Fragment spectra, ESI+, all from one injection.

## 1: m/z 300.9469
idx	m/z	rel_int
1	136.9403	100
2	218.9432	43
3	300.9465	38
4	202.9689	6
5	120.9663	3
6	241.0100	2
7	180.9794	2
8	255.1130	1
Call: Likely inorganic or metal-containing ion. Eluted at 0.4 min.

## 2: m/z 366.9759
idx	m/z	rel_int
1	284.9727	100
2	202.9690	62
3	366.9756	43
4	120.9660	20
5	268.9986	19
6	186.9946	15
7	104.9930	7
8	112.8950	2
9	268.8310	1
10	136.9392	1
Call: Likely inorganic or metal-containing ion. Eluted at 0.4 min.

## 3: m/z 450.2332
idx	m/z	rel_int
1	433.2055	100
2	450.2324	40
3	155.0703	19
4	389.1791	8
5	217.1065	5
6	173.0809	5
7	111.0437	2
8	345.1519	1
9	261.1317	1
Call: [M+NH4]+ of C20H32O10, probably 1,4,7,14,17,20-hexaoxacyclohexacosane-8,13,21,26-tetrone, O=C1CCCCC(=O)OCCOCCOC(=O)CCCCC(=O)OCCOCCO1. Class: Carboxylic acids and derivatives. Eluted at 0.4 min.
Chance of each structure for C20H32O10 [M+NH4]+: 1,4,7,14,17,20-hexaoxacyclohexacosane-8,13,21,26-tetrone, O=C1CCCCC(=O)OCCOCCOC(=O)CCCCC(=O)OCCOCCO1, p=74%; none of these, p=26%
Peaks: 450.2324: C20H36NO10+ precursor; 433.2055: C20H33O10+ (loss of NH3); 217.1065: C10H17O5+; 173.0809: C8H13O4+; 155.0703: C8H11O3+

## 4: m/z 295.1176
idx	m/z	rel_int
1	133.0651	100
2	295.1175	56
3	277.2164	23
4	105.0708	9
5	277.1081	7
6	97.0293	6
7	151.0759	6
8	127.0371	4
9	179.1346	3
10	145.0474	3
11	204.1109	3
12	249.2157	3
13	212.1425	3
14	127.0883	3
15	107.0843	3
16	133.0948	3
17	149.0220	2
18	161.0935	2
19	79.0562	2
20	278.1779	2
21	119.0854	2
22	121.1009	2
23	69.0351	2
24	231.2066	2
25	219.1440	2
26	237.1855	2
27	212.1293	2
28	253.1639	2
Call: C15H19O6+; most likely C15H18O6 as [M+H]+. No structure assigned. This scan alone may not settle the call. Eluted at 0.6 min.
Peaks: 295.1175: C15H19O6+ precursor; 277.1081: C15H17O5+ (loss of H2O); 151.0759: C9H11O2+; 133.0651: C9H9O+; 105.0708: C8H9+; 97.0293: C5H5O2+

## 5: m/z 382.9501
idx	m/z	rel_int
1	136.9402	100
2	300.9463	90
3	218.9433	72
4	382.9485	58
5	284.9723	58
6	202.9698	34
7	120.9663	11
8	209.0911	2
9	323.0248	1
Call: Likely inorganic or metal-containing ion. Eluted at 0.4 min.

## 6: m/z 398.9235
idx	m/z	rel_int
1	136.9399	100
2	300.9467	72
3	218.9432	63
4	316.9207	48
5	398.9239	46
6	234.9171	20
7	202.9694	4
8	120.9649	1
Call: Likely inorganic or metal-containing ion. Eluted at 0.4 min.

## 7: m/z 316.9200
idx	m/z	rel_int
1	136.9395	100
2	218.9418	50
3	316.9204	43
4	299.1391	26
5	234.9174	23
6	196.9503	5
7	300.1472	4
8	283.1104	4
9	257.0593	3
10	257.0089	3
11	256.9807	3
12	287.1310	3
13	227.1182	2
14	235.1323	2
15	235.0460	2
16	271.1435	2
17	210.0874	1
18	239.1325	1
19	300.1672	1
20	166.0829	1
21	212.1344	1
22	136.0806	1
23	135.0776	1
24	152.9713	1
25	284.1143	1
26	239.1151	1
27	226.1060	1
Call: Reads as salt cluster ion (C4H9O8PNaK2+). Eluted at 0.4 min.

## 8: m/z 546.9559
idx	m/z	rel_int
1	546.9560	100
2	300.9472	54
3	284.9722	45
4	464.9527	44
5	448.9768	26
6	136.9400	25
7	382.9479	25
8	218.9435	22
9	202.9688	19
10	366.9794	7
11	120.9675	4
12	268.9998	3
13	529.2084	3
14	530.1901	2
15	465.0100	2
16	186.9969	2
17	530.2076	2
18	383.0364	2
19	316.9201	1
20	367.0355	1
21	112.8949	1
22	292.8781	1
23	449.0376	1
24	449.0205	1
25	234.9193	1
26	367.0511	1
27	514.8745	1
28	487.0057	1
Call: Likely inorganic or metal-containing ion. Eluted at 0.4 min.

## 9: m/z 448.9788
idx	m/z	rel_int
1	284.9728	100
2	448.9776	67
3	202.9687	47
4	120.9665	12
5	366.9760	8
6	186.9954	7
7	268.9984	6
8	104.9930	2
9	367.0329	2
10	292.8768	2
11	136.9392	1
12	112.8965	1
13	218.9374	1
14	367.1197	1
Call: Likely inorganic or metal-containing ion. Eluted at 0.4 min.

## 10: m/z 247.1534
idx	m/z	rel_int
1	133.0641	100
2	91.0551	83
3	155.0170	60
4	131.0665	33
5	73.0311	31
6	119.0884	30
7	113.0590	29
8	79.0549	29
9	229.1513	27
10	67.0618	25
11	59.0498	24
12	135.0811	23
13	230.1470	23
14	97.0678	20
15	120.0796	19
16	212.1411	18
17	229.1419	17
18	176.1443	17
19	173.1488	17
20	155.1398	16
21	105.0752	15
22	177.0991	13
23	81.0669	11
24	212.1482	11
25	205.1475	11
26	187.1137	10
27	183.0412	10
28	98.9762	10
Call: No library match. No confident formula. By mass alone: 91.0551 C7H7+, 79.0549 C6H7+, 59.0498 C3H7O+. Eluted at 0.5 min.

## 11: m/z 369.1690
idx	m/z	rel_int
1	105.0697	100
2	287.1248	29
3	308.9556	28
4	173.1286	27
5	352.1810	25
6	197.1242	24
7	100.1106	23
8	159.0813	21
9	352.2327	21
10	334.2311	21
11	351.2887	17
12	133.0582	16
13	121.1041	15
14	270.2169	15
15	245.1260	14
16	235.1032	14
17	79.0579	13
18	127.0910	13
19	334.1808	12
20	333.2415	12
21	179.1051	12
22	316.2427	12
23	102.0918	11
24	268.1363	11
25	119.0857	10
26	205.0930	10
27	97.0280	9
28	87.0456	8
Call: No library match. No confident formula. By mass alone: 119.0857 C9H11+, 105.0697 C8H9+, 102.0918 C5H12NO+. Eluted at 0.5 min.

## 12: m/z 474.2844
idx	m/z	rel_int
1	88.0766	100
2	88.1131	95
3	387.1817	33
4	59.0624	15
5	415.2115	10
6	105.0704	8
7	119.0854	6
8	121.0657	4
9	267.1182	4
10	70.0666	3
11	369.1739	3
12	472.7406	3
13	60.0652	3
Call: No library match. Formula candidates: C27H40NO6+ (74% of fragment height). Under C27H40NO6+: assigned ions: 415.2115 C24H31O6+, 387.1817 C22H27O6+, 119.0854 C9H11+, 105.0704 C8H9+, 88.1131 C5H14N+, 88.0766 C4H10NO+. Eluted at 0.5 min.

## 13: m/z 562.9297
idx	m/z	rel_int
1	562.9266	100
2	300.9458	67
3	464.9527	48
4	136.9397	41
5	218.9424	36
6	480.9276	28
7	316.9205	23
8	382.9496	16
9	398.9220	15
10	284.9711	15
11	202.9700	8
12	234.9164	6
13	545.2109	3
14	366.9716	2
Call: Likely inorganic or metal-containing ion. Eluted at 0.4 min.

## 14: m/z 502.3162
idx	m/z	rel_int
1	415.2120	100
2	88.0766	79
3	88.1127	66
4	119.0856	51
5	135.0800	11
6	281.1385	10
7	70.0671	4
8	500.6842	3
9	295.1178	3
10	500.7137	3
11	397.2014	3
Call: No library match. Formula candidates: C29H44NO6+ (86% of fragment height). Under C29H44NO6+: assigned ions: 415.2120 C24H31O6+, 281.1385 C15H21O5+, 135.0800 C9H11O+, 119.0856 C9H11+. Eluted at 0.6 min.

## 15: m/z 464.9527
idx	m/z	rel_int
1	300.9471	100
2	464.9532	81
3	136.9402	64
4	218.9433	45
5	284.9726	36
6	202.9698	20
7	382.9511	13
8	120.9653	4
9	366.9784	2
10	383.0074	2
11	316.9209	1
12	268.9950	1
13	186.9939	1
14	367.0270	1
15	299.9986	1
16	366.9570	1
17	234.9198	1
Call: Likely inorganic or metal-containing ion. Eluted at 0.4 min.

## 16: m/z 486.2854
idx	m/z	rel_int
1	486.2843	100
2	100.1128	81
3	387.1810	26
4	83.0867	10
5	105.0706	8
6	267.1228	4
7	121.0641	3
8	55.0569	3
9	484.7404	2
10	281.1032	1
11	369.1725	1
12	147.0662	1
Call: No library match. Formula candidates: C28H40NO6+ (83% of fragment height). Under C28H40NO6+: main product ions: 387.1810 C22H27O6+, 267.1228 C14H19O5+, 121.0641 C8H9O+, 105.0706 C8H9+, 100.1128 C6H14N+, 83.0867 C6H11+. Eluted at 0.5 min.

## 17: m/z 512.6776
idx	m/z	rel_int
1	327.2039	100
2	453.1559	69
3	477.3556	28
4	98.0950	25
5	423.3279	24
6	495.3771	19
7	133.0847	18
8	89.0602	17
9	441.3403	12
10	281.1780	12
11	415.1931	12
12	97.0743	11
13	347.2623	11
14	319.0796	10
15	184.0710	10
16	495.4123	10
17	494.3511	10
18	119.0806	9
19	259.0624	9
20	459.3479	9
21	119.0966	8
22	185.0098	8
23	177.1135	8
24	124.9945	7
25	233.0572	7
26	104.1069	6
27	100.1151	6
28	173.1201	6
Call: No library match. No confident formula. By mass alone: 104.1069 C5H14NO+, 89.0602 C4H9O2+. Eluted at 0.6 min.

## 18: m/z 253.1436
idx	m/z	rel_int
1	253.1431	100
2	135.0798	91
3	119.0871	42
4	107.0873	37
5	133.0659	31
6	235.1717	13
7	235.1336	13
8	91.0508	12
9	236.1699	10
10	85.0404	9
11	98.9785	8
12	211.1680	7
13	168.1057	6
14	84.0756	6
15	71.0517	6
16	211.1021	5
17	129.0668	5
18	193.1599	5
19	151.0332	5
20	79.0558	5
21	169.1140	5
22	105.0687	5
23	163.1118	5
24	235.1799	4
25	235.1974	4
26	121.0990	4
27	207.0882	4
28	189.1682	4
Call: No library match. No confident formula. Mass differences fit H2O to 235.1336. Eluted at 0.5 min.

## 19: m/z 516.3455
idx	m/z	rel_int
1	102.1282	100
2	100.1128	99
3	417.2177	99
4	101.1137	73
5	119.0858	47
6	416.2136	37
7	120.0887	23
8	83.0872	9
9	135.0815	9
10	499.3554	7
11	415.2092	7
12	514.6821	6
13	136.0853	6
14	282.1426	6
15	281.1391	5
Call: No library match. No confident formula. By mass alone: 135.0815 C9H11O+, 119.0858 C9H11+, 102.1282 C6H16N+, 100.1128 C6H14N+. Eluted at 0.5 min.

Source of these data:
Source: Homo sapiens
Material: plasma
Method: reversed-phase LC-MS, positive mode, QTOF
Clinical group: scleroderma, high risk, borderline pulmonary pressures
Treatment: peak exercise
Dataset: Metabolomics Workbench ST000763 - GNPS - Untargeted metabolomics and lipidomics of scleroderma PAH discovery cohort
